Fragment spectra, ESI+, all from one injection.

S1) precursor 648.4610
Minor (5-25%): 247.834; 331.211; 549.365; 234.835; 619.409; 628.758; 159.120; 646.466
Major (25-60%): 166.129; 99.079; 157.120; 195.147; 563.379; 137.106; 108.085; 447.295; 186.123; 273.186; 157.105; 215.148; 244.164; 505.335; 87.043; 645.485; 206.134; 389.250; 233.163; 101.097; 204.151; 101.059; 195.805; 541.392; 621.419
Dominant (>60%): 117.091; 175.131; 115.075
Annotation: Low-mass fragments fit 117.091 C6H13O2+, 115.075 C6H11O2+, 101.059 C5H9O2+. Elutes at 555 s.

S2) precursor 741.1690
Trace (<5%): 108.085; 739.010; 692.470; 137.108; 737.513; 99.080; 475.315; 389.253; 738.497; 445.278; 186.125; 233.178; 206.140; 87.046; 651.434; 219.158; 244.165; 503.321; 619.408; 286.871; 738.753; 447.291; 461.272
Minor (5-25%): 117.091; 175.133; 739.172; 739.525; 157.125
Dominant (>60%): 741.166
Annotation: Low-mass fragments fit 117.091 C6H13O2+, 99.080 C6H11O+. Elutes at 554 s.

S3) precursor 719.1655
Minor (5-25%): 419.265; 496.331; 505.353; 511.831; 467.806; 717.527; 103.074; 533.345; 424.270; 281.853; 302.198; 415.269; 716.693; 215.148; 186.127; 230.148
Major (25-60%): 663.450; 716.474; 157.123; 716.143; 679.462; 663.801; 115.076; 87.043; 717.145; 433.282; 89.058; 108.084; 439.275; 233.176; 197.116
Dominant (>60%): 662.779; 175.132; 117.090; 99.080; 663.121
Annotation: Low-mass fragments fit 99.080 C6H11O+. Elutes at 557 s.

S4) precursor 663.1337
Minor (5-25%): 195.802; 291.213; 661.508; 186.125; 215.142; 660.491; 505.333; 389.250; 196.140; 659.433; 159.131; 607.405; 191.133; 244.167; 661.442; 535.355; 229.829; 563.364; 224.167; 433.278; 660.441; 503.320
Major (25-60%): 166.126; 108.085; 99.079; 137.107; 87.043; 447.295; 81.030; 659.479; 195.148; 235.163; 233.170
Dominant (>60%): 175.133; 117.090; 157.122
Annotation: Low-mass fragments fit 157.122 C9H17O2+, 137.107 C8H13N2+, 87.043 C4H7O2+. Elutes at 551 s.

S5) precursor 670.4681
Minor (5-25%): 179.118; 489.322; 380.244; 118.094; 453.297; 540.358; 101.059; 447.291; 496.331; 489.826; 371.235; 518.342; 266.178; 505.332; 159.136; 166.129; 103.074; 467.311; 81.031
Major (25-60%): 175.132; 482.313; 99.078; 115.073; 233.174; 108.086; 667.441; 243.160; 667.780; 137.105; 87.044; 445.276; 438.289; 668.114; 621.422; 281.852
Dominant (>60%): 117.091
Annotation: Low-mass fragments fit 117.091 C6H13O2+, 87.044 C4H7O2+. Elutes at 551 s.

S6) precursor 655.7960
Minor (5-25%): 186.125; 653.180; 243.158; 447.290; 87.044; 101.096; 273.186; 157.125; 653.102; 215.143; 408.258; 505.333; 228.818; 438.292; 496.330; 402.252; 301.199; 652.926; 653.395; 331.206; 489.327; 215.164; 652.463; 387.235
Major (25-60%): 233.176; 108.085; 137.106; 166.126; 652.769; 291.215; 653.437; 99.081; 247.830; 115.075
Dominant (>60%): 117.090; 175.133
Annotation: Low-mass fragments fit 115.075 C6H11O2+, 101.096 C6H13O+, 99.081 C6H11O+, 87.044 C4H7O2+. Elutes at 554 s.

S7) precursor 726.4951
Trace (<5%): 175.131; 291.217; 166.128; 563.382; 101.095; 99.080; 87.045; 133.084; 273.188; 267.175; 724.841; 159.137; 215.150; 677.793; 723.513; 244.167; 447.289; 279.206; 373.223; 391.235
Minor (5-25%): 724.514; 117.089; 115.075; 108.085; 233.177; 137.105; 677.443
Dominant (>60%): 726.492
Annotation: Low-mass fragments fit 115.075 C6H11O2+, 99.080 C6H11O+. Elutes at 555 s.

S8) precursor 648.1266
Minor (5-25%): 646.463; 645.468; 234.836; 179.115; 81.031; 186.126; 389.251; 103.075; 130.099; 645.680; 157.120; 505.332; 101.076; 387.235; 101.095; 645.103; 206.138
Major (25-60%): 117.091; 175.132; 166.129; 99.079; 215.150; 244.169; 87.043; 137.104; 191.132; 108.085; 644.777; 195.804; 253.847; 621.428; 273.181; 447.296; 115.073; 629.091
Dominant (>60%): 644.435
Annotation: Low-mass fragments fit 117.091 C6H13O2+, 103.075 C5H11O2+, 87.043 C4H7O2+. Elutes at 553 s.

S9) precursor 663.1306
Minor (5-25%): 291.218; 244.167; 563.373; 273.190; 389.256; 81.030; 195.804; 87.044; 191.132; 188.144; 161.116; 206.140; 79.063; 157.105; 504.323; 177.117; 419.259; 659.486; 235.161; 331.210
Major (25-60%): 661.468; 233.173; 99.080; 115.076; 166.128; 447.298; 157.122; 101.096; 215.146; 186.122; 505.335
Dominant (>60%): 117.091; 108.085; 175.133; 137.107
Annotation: Low-mass fragments fit 157.122 C9H17O2+, 137.107 C8H13N2+, 117.091 C6H13O2+, 115.076 C6H11O2+, 101.096 C6H13O+, 87.044 C4H7O2+. Elutes at 552 s.

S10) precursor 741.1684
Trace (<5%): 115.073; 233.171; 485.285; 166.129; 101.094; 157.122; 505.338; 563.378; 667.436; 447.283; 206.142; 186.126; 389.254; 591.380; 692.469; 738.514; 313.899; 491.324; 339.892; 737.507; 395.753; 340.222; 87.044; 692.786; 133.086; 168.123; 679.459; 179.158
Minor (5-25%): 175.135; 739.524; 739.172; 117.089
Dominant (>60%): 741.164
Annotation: Low-mass fragments fit 168.123 C7H14N5+, 157.122 C9H17O2+, 133.086 C6H13O3+, 87.044 C4H7O2+. Possible markers: 133.086 (polyethylene glycol unit). Elutes at 555 s.

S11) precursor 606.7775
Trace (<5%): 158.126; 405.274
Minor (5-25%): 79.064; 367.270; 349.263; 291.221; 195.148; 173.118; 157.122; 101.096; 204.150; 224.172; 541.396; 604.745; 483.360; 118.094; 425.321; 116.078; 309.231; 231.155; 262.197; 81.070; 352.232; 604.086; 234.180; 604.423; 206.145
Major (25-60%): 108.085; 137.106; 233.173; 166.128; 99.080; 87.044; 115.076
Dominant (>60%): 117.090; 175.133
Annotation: Low-mass fragments fit 157.122 C9H17O2+, 99.080 C6H11O+, 87.044 C4H7O2+, 81.070 C6H9+. Elutes at 554 s.

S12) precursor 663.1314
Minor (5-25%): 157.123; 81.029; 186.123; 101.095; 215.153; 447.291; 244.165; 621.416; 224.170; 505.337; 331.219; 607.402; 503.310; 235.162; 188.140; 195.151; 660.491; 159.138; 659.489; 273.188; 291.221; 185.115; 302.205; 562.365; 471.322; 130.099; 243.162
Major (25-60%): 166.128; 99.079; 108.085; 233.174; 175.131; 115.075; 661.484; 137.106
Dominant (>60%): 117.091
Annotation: Low-mass fragments fit 159.138 C9H19O2+, 117.091 C6H13O2+. Elutes at 551 s.

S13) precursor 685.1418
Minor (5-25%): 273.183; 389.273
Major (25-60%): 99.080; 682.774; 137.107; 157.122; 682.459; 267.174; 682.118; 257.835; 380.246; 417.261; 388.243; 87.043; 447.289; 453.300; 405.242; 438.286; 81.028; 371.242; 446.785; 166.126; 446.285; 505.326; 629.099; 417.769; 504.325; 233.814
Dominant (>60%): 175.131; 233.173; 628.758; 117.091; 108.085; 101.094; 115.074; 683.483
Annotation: Low-mass fragments fit 157.122 C9H17O2+, 137.107 C8H13N2+, 117.091 C6H13O2+, 99.080 C6H11O+, 87.043 C4H7O2+. Elutes at 552 s.

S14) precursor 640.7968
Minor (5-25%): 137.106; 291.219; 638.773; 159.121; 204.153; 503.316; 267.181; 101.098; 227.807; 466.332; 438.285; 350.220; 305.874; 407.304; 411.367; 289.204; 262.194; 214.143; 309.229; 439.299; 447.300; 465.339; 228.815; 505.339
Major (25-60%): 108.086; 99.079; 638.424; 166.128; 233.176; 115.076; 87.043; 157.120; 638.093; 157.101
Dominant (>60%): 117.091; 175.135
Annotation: Low-mass fragments fit 157.101 C12H13+, 117.091 C6H13O2+, 87.043 C4H7O2+. Elutes at 556 s.

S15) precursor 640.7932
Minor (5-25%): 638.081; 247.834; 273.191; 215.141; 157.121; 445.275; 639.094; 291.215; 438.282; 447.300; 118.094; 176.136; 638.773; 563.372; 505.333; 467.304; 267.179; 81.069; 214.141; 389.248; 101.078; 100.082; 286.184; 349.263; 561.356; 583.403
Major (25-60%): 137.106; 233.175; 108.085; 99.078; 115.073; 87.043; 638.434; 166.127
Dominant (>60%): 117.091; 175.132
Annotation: Low-mass fragments fit 137.106 C8H13N2+, 117.091 C6H13O2+. Elutes at 557 s.

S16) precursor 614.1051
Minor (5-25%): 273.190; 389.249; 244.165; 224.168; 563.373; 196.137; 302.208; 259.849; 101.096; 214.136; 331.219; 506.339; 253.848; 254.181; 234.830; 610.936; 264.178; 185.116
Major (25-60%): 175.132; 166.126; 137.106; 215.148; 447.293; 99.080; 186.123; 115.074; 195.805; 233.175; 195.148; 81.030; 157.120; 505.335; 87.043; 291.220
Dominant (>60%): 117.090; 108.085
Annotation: Low-mass fragments fit 137.106 C8H13N2+, 101.096 C6H13O+, 99.080 C6H11O+. Elutes at 551 s.
